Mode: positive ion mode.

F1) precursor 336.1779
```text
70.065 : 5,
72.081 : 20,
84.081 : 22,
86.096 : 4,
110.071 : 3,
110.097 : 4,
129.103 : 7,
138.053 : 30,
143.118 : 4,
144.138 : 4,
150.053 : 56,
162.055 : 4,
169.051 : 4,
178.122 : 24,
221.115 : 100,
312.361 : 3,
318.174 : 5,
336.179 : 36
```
Tentative composition C16H27NNaO5+. RT = 2.7 min.
Assigned peaks: 70.065 C4H8N+; 72.081 C4H10N+; 84.081 C5H10N+; 86.096 C5H12N+; 138.053 C5H9NNaO2+; 144.138 C8H18NO+; 150.053 C6H9NNaO2+; 162.055 C9H8NO2+; 178.122 C11H16NO+; 221.115 C11H18NaO3+; 336.179 C16H27NNaO5+ precursor

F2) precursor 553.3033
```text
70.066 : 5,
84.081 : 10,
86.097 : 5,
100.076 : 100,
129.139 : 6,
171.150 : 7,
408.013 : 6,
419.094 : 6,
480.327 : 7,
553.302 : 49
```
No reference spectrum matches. No formula scored well. Fragments with one fitting formula: 171.150 C9H19N2O+, 129.139 C7H17N2+, 100.076 C5H10NO+, 86.097 C5H12N+, 84.081 C5H10N+. RT = 2.7 min

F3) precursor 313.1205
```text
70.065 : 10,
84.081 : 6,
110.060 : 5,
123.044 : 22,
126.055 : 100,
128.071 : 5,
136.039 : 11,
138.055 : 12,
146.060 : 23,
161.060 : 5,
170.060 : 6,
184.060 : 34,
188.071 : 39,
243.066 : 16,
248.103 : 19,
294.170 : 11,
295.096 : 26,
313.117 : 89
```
Likely formula C17H16N2O4 ([M+H]+, ion C17H17N2O4+). RT = 2.7 min.
Structure candidates for C17H16N2O4 [M+H]+, most likely first: Calipyridone C, Cc1cc(O)cc(=O)n1C(Cc1c[nH]c2ccccc12)C(=O)O, p=18%; 2-(2,6-dihydroxyanilino)-3-(1H-indol-3-yl)propanoic acid, O=C(O)C(Cc1c[nH]c2ccccc12)Nc1c(O)cccc1O, p=6%; Cc1ccc(C(=O)NC(Cc2c[nH]c3ccccc23)C(=O)O)o1, p=5%; something else, p=71%
Assigned peaks: 70.065 C4H8N+; 84.081 C5H10N+; 110.060 C6H8NO+; 123.044 C7H7O2+; 126.055 C6H8NO2+; 128.071 C6H10NO2+; 136.039 C7H6NO2+; 138.055 C7H8NO2+; 146.060 C9H8NO+; 161.060 C10H9O2+; 170.060 C11H8NO+; 184.060 C8H10NO4+; 188.071 C11H10NO2+; 243.066 C14H11O4+; 313.117 C17H17N2O4+ precursor

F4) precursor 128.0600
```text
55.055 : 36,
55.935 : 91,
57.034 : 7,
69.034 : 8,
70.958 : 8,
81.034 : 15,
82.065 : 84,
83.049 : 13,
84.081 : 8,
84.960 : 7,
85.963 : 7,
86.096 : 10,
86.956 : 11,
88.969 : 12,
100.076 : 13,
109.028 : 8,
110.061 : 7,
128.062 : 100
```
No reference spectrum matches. No formula scored well. Fragments with one fitting formula: 83.049 C5H7O+, 82.065 C5H8N+, 81.034 C5H5O+, 69.034 C4H5O+, 57.034 C3H5O+, 55.055 C4H7+. RT = 2.7 min

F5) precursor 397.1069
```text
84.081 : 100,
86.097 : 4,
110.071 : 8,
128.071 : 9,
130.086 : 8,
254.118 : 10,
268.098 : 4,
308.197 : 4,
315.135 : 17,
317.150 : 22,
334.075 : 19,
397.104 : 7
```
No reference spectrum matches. Tentative formulas, best first: C17H21N2O7S+ (score 0.11, explains 77%). Neutral losses: SO3 to 317.150. Fragments with one fitting formula: 128.071 C6H10NO2+, 110.071 C5H8N3+, 84.081 C5H10N+. RT = 2.7 min

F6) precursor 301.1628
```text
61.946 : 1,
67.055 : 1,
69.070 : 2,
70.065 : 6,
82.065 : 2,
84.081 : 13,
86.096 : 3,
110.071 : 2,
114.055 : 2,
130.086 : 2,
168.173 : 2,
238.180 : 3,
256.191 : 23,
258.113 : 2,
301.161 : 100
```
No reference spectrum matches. No formula scored well. Fragments with one fitting formula: 114.055 C5H8NO2+, 110.071 C5H8N3+, 86.096 C5H12N+, 84.081 C5H10N+, 82.065 C5H8N+, 70.065 C4H8N+, 69.070 C5H9+. RT = 2.8 min

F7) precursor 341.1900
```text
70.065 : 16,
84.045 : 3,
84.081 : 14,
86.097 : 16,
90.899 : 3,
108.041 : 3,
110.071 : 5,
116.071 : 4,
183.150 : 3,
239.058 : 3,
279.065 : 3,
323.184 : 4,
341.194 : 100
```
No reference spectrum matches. No formula scored well. Fragments with one fitting formula: 116.071 C5H10NO2+, 110.071 C5H8N3+, 86.097 C5H12N+, 84.081 C5H10N+, 84.045 C4H6NO+, 70.065 C4H8N+. RT = 2.8 min

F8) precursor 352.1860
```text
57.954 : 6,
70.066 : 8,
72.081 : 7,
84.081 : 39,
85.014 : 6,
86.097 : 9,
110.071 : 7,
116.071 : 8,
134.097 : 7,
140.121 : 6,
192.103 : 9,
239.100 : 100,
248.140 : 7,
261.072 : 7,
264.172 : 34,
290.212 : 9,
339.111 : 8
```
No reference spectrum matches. No formula scored well. Fragments with one fitting formula: 116.071 C5H10NO2+, 110.071 C5H8N3+, 86.097 C5H12N+, 84.081 C5H10N+, 72.081 C4H10N+, 70.066 C4H8N+. RT = 2.8 min

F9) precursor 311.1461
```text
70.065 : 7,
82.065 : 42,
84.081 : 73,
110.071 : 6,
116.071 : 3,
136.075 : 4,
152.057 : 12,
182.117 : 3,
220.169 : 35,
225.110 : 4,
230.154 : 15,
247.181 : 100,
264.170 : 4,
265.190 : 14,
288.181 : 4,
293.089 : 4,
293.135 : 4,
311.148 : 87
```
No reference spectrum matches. No formula scored well. Fragments with one fitting formula: 110.071 C5H8N3+, 84.081 C5H10N+, 82.065 C5H8N+, 70.065 C4H8N+. RT = 2.8 min

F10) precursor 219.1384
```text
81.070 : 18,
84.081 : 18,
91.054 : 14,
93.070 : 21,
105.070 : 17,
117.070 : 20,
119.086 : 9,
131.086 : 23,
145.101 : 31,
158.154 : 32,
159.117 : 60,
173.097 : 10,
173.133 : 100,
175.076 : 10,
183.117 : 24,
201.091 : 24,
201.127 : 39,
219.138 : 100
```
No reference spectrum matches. No formula scored well. Neutral losses: H2O to 201.127, 2 H2O to 183.117, CH2O2 to 173.133, C2H4O2 to 159.117. Fragments with one fitting formula: 173.133 C13H17+, 159.117 C12H15+, 145.101 C11H13+, 131.086 C10H11+, 119.086 C9H11+, 117.070 C9H9+, 105.070 C8H9+, 93.070 C7H9+, 91.054 C7H7+, 84.081 C5H10N+, 81.070 C6H9+. RT = 2.8 min

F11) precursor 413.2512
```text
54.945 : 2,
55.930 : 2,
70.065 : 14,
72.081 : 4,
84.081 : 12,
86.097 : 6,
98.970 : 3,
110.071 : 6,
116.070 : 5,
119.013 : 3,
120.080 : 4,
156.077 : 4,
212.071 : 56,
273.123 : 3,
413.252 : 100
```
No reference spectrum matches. No formula scored well. Fragments with one fitting formula: 120.080 C8H10N+, 116.070 C5H10NO2+, 110.071 C5H8N3+, 86.097 C5H12N+, 84.081 C5H10N+, 72.081 C4H10N+, 70.065 C4H8N+. RT = 2.8 min

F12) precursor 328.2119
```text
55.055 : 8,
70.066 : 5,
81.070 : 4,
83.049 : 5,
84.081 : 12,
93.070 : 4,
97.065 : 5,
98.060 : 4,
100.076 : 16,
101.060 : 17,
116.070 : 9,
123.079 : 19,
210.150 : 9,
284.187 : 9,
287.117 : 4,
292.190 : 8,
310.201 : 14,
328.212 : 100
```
Ion formula C17H30NO5+; adduct and structure open. RT = 2.8 min.
Assigned peaks: 55.055 C4H7+; 70.066 C4H8N+; 81.070 C6H9+; 83.049 C5H7O+; 84.081 C5H10N+; 93.070 C7H9+; 97.065 C6H9O+; 98.060 C5H8NO+; 100.076 C5H10NO+; 101.060 C5H9O2+; 116.070 C5H10NO2+; 210.150 C12H20NO2+; 284.187 C15H26NO4+; 292.190 C17H26NO3+; 310.201 C17H28NO4+; 328.212 C17H30NO5+ precursor

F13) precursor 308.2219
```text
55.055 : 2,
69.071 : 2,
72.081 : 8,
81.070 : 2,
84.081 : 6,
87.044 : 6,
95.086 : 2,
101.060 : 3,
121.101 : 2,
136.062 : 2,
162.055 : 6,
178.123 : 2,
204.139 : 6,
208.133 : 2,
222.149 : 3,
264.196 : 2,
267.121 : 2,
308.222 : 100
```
Ion formula C18H30NO3+; adduct and structure open. RT = 2.8 min.
Structure candidates for C18H31NO4 [M+H-H2O]+, most likely first: Bisoprolol, CC(C)NCC(O)COc1ccc(COCCOC(C)C)cc1, p=30%; something else, p=70%
Assigned peaks: 55.055 C4H7+; 69.071 C5H9+; 72.081 C4H10N+; 81.070 C6H9+; 84.081 C5H10N+; 87.044 C4H7O2+; 95.086 C7H11+; 101.060 C5H9O2+; 121.101 C9H13+; 162.055 C9H8NO2+; 178.123 C11H16NO+; 204.139 C13H18NO+; 208.133 C12H18NO2+; 222.149 C13H20NO2+; 264.196 C16H26NO2+; 308.222 C18H30NO3+ precursor

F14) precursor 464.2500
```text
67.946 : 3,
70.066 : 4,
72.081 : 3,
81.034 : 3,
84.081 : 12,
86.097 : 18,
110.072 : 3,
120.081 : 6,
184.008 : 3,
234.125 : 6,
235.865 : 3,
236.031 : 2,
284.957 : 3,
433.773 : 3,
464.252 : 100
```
Likely formula C22H33N5O6 ([M+H]+, ion C22H34N5O6+). Class: Polypeptides. This scan alone may not settle the call. RT = 2.8 min.
Structure candidates for C22H33N5O6 [M+H]+, most likely first: CC(C)CC(NC(=O)C(Cc1ccccc1)NC(=O)C(N)CC(N)=O)C(=O)NC(C)C(=O)O (in silico), p=10%; CCC(C)C(NC(=O)C(Cc1ccccc1)NC(=O)C(N)CC(N)=O)C(=O)NC(C)C(=O)O (in silico), p=5%; something else, p=85%
Assigned peaks: 70.066 C4H8N+; 72.081 C4H10N+; 81.034 C5H5O+; 84.081 C5H10N+; 86.097 C5H12N+; 110.072 C5H8N3+; 120.081 C8H10N+; 234.125 C14H18O3+•; 236.031 C9H6N3O5+; 464.252 C22H34N5O6+ precursor

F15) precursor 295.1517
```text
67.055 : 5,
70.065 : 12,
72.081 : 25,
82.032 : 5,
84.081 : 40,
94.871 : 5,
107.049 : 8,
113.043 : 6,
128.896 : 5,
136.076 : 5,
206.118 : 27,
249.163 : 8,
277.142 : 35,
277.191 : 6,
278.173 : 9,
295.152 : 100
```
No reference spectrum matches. No formula scored well. Neutral losses: H2O to 277.142. Fragments with one fitting formula: 136.076 C8H10NO+, 84.081 C5H10N+, 72.081 C4H10N+, 70.065 C4H8N+, 67.055 C5H7+. RT = 2.8 min

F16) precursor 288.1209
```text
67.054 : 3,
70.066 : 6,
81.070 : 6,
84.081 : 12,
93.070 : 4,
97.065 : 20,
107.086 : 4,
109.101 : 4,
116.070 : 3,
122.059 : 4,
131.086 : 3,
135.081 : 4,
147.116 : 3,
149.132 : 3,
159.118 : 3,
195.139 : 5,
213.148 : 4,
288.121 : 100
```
Tentative composition C14H19NNaO4+. This scan alone may not settle the call. RT = 2.8 min.
Structure candidates for C14H19NO4 [M+Na]+, most likely first: (4-nitrophenyl) octanoate, CCCCCCCC(=O)Oc1ccc([N+](=O)[O-])cc1, p=18%; CNC(=O)CC(C(=O)O)c1ccc(OC(C)C)cc1, p=4%; something else, p=78%
Assigned peaks: 67.054 C5H7+; 70.066 C4H8N+; 81.070 C6H9+; 84.081 C5H10N+; 93.070 C7H9+; 97.065 C6H9O+; 107.086 C8H11+; 109.101 C8H13+; 116.070 C5H10NO2+; 131.086 C10H11+; 135.081 C9H11O+; 147.116 C11H15+; 149.132 C11H17+; 195.139 C12H19O2+; 288.121 C14H19NNaO4+ precursor

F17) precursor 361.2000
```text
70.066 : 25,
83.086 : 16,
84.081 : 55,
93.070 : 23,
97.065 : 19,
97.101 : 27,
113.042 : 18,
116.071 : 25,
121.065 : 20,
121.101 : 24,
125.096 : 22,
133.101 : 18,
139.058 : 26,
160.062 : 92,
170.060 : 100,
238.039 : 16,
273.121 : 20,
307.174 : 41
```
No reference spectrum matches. No formula scored well. Fragments with one fitting formula: 133.101 C10H13+, 125.096 C8H13O+, 121.101 C9H13+, 121.065 C8H9O+, 116.071 C5H10NO2+, 97.101 C7H13+, 97.065 C6H9O+, 93.070 C7H9+, 84.081 C5H10N+, 83.086 C6H11+, 70.066 C4H8N+. RT = 2.9 min

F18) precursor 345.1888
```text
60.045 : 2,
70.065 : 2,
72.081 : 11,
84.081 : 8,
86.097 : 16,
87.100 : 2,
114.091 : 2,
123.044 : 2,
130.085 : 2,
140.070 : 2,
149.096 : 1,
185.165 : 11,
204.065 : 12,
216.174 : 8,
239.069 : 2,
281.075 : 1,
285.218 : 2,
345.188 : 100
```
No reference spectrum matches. No formula scored well. Fragments with one fitting formula: 86.097 C5H12N+, 84.081 C5H10N+, 72.081 C4H10N+, 70.065 C4H8N+, 60.045 C2H6NO+. RT = 2.9 min

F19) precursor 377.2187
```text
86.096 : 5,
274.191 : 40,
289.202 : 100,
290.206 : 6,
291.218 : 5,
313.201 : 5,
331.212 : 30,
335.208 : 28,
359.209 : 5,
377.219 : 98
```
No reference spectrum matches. Tentative formulas, best first: C19H29N4O4+ (score 0.62, explains 88%). The first would be C19H28N4O4 as [M+H]+. If C19H29N4O4+: fragment formulas: 359.209 C19H27N4O3+, 335.208 C17H27N4O3+, 331.212 C18H27N4O2+, 313.201 C18H25N4O+, 291.218 C16H27N4O+, 289.202 C16H25N4O+, 274.191 C16H24N3O+, 86.096 C5H12N+. Neutral losses: C2H2O to 335.208, CH2O2 to 331.212. RT = 2.9 min

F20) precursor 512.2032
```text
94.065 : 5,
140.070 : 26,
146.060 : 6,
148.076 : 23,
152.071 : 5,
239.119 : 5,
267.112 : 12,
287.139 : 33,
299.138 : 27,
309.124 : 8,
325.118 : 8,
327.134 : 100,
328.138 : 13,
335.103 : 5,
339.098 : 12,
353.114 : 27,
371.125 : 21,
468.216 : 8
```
Tentative composition C26H30N3O8+. RT = 2.9 min.
Assigned peaks: 94.065 C6H8N+; 140.070 C7H10NO2+; 146.060 C9H8NO+; 148.076 C9H10NO+; 152.071 C8H10NO2+; 267.112 C16H15N2O2+; 287.139 C16H19N2O3+; 299.138 C17H19N2O3+; 309.124 C18H17N2O3+; 325.118 C18H17N2O4+; 327.134 C18H19N2O4+; 335.103 C19H15N2O4+; 339.098 C18H15N2O5+; 353.114 C19H17N2O5+; 371.125 C19H19N2O6+

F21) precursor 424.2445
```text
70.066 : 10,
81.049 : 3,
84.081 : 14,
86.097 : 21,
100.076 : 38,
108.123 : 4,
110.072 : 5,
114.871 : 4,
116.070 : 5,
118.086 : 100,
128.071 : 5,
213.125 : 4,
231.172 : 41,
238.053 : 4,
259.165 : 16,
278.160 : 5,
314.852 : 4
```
Likely formula C21H33N3O6 ([M+H]+, ion C21H34N3O6+). Class: Carboxylic acids and derivatives. RT = 2.9 min.
Assigned peaks: 70.066 C4H8N+; 84.081 C5H10N+; 86.097 C5H12N+; 100.076 C5H10NO+; 110.072 C5H8N3+; 116.070 C5H10NO2+; 118.086 C5H12NO2+; 128.071 C6H10NO2+; 259.165 C12H23N2O4+; 278.160 C12H24NO6+

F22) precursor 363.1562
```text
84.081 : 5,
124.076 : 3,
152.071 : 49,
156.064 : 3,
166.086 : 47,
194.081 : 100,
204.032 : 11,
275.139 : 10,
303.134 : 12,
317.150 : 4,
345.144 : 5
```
Tentative composition C18H23N2O6+. RT = 2.9 min.
Assigned peaks: 84.081 C5H10N+; 152.071 C8H10NO2+; 166.086 C9H12NO2+; 194.081 C10H12NO3+; 275.139 C15H19N2O3+; 303.134 C16H19N2O4+; 317.150 C17H21N2O4+; 345.144 C18H21N2O5+

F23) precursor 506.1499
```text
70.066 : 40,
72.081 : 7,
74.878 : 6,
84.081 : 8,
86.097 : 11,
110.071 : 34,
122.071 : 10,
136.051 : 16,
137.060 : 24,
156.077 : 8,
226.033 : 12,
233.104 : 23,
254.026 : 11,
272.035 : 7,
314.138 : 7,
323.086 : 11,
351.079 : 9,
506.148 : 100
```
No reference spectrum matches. No formula scored well. Fragments with one fitting formula: 156.077 C6H10N3O2+, 122.071 C6H8N3+, 110.071 C5H8N3+, 86.097 C5H12N+, 84.081 C5H10N+, 72.081 C4H10N+, 70.066 C4H8N+. RT = 2.9 min

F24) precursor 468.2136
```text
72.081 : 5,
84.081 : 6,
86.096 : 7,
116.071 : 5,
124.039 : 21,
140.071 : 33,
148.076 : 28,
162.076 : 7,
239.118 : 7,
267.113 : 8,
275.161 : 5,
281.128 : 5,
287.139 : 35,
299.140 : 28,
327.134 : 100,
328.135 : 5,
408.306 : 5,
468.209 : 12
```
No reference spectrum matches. Tentative formulas, best first: C25H30N3O6+ (score 0.23, explains 91%). Fragments with one fitting formula: 140.071 C7H10NO2+, 124.039 C6H6NO2+, 116.071 C5H10NO2+, 86.096 C5H12N+, 84.081 C5H10N+, 72.081 C4H10N+. RT = 2.9 min

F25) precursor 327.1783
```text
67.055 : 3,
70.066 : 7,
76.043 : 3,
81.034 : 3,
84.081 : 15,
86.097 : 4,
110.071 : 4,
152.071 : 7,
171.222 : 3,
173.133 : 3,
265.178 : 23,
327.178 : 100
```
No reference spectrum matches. No formula scored well. Fragments with one fitting formula: 173.133 C13H17+, 152.071 C8H10NO2+, 110.071 C5H8N3+, 86.097 C5H12N+, 84.081 C5H10N+, 81.034 C5H5O+, 70.066 C4H8N+, 67.055 C5H7+. RT = 2.9 min

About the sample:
Organism: Mus musculus
Mass spectrometer: Q Exactive
Preparation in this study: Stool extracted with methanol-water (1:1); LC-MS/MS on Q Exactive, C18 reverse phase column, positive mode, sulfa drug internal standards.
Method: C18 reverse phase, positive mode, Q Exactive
Time: pre sleep deprivation
Treatment: BBS (control)
Sleep: ad libitum
Material: stool
Extract: methanol-water (1:1)
Latitude and longitude as deposited: 42.06 N, 87.67 W
Strain: C57BL/6N
Data set: ONR Primary - Stool
Accession: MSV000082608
